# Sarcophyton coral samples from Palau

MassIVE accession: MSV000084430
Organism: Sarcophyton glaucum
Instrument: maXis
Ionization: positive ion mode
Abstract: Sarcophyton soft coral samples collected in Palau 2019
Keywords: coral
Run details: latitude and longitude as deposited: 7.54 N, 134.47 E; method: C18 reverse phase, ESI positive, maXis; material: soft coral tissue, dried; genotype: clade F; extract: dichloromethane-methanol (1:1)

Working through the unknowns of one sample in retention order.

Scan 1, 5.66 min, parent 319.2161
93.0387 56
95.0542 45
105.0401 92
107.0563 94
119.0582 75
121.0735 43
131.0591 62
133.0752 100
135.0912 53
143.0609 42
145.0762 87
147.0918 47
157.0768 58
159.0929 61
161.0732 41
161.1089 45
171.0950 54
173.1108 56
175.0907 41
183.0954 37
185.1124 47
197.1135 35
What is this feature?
By mass alone: 147.0918 C9H11N2+, 145.0762 C9H9N2+, 143.0609 C9H7N2+, 135.0912 C8H11N2+. Formula: undetermined. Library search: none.

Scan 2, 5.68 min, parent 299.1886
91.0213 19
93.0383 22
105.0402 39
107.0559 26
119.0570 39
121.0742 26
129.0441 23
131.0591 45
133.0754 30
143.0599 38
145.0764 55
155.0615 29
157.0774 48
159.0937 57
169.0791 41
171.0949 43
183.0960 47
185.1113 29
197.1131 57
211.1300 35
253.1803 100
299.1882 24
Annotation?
By mass alone: 145.0764 C9H9N2+. Formula: undetermined. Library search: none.

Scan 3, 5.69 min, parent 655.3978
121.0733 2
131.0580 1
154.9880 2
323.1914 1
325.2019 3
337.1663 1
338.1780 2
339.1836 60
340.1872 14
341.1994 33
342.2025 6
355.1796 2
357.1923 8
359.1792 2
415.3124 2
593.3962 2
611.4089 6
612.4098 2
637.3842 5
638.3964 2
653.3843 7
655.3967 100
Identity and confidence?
Composition C40H56NaO6+; not identified further.

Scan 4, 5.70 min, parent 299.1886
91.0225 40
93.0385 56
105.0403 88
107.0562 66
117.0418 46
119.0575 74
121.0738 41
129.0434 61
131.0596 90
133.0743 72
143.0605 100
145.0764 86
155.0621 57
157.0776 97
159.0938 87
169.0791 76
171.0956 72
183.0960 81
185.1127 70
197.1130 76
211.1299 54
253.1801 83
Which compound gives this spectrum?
By mass alone: 145.0764 C9H9N2+, 143.0605 C9H7N2+. Formula: undetermined. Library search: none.

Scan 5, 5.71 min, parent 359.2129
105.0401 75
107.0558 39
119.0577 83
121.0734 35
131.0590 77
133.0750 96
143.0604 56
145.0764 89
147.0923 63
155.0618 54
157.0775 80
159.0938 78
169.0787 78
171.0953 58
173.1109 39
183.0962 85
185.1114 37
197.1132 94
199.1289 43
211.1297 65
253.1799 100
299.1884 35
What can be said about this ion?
By mass alone: 145.0764 C9H9N2+, 143.0604 C9H7N2+. Formula: undetermined. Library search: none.

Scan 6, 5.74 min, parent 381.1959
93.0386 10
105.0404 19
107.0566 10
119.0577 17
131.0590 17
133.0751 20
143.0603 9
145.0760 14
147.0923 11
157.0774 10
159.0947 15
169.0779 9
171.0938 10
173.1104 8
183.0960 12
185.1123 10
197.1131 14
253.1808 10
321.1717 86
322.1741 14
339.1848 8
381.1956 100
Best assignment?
By mass alone: 145.0760 C9H9N2+, 143.0603 C9H7N2+. Formula: undetermined. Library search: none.

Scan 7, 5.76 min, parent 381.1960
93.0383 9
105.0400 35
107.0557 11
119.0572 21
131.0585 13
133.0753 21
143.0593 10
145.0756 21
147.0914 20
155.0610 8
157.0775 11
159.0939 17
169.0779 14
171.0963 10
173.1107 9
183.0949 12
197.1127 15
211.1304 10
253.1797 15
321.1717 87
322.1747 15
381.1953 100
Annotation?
By mass alone: 155.0610 C10H7N2+, 147.0914 C9H11N2+, 145.0756 C9H9N2+. Formula: undetermined. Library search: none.

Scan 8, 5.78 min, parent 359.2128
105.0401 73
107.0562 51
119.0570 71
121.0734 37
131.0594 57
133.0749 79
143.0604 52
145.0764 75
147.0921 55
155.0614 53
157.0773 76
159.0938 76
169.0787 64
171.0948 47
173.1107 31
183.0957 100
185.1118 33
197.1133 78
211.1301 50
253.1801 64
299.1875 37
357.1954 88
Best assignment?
By mass alone: 147.0921 C9H11N2+, 145.0764 C9H9N2+, 143.0604 C9H7N2+. Formula: undetermined. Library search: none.

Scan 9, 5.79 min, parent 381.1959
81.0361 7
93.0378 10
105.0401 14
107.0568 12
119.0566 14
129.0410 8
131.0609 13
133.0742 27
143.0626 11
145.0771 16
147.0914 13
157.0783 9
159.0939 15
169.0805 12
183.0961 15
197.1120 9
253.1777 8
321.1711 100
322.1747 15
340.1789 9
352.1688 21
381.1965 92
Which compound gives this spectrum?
By mass alone: 147.0914 C9H11N2+, 131.0609 C8H7N2+. Formula: undetermined. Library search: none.

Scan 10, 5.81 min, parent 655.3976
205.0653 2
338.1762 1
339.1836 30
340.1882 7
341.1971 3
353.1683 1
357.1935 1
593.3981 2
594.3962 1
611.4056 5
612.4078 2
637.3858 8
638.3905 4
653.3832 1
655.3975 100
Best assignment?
C40H56NaO6+; most likely C40H56O6 as [M+Na]+. No structure assigned.

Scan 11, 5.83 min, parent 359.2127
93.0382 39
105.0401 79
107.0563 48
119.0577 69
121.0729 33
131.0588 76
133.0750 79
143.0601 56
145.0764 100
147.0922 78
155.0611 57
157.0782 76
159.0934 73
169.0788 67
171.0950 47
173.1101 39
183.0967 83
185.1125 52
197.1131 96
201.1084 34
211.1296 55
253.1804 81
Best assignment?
By mass alone: 147.0922 C9H11N2+, 145.0764 C9H9N2+, 143.0601 C9H7N2+. Formula: undetermined. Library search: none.

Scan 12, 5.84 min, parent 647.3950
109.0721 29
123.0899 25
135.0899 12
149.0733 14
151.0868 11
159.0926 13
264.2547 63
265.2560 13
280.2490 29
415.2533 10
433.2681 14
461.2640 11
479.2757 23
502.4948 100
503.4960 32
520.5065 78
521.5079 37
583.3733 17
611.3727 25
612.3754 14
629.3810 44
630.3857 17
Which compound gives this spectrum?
Precursor loses 2 H2O to 611.3727. By mass alone: 151.0868 C8H11N2O+. Formula: undetermined. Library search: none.

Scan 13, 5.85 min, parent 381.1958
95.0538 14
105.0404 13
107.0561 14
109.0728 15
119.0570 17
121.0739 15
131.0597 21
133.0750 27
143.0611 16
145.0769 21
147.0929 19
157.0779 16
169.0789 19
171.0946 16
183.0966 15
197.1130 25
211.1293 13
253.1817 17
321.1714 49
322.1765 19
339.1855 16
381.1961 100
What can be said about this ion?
Precursor loses C2H2O to 339.1855. Formula: undetermined. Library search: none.

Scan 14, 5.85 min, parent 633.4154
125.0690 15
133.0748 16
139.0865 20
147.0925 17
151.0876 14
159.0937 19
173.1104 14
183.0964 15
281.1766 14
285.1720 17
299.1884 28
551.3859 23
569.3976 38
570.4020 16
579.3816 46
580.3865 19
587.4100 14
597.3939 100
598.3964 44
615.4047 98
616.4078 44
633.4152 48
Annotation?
Composition C40H57O6+; not identified further. This ion alone may not settle the call.

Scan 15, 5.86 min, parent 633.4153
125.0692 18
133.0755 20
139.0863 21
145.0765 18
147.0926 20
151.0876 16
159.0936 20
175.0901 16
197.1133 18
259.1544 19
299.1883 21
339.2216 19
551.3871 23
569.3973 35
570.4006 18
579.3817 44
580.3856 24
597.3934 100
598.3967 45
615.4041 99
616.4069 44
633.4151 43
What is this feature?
Composition C40H57O6+; not identified further. This ion alone may not settle the call.

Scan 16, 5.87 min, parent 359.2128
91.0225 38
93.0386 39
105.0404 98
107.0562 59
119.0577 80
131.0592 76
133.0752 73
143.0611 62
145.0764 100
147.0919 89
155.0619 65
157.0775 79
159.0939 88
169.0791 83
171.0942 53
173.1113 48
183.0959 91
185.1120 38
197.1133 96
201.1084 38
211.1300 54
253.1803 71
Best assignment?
By mass alone: 147.0919 C9H11N2+, 145.0764 C9H9N2+. Formula: undetermined. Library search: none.

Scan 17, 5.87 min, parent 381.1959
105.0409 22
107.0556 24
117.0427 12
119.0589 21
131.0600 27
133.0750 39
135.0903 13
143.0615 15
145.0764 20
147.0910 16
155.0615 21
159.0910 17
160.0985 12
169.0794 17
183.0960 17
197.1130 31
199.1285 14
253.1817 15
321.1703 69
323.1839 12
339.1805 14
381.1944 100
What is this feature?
By mass alone: 145.0764 C9H9N2+, 131.0600 C8H7N2+. Formula: undetermined. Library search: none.

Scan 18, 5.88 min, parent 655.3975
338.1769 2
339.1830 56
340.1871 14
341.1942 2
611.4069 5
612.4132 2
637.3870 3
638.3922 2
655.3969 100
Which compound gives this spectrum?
C40H56NaO6+; most likely C40H56O6 as [M+Na]+. No structure assigned.

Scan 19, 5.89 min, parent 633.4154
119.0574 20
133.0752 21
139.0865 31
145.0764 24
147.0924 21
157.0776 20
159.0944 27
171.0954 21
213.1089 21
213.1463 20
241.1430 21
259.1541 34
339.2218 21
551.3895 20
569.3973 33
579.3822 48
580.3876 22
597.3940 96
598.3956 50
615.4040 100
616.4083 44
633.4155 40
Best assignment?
Composition C40H57O6+; not identified further. This ion alone may not settle the call. Much of the strong signal is not assigned to this ion.

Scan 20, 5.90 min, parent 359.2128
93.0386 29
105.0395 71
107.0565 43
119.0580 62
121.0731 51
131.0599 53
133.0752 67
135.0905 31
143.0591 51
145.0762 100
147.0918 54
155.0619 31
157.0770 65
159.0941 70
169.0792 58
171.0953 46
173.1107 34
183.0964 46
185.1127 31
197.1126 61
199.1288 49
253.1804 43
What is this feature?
By mass alone: 147.0918 C9H11N2+, 145.0762 C9H9N2+, 131.0599 C8H7N2+. Formula: undetermined. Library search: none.

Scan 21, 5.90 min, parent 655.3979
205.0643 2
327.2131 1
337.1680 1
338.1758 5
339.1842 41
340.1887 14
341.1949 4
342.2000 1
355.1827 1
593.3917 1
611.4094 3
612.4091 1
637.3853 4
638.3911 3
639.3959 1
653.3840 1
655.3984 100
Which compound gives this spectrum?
C40H56NaO6+; most likely C40H56O6 as [M+Na]+. No structure assigned.

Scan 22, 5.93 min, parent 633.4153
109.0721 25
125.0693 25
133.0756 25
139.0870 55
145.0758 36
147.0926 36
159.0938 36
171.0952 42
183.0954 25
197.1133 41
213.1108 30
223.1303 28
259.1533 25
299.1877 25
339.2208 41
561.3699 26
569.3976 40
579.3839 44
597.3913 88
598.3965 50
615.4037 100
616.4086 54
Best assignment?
Composition C40H57O6+; not identified further. This ion alone may not settle the call. Much of the strong signal is not assigned to this ion.
